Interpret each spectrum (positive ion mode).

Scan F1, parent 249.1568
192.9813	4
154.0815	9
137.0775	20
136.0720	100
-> Ion formula probably C12H22N2NaO2+. This ion alone may not settle the call. Elutes at 0.9 min.

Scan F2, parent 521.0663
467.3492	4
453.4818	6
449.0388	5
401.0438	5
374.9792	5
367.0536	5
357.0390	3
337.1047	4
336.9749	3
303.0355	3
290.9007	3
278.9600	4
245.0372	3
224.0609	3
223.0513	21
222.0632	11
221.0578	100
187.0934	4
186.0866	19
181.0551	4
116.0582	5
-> Formula candidates: C20H22N2NaO9S2+ 0.10. Elutes at 0.6 min.

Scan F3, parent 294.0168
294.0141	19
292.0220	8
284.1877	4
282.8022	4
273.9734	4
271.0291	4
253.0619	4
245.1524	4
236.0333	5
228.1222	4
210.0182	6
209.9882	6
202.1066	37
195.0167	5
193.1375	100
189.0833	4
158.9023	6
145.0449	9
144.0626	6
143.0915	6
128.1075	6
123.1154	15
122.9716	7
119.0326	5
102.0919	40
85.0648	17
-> Fragments with one fitting formula: 85.0648 C5H9O+. Elutes at 2.2 min.

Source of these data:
Run details: a blank or control run
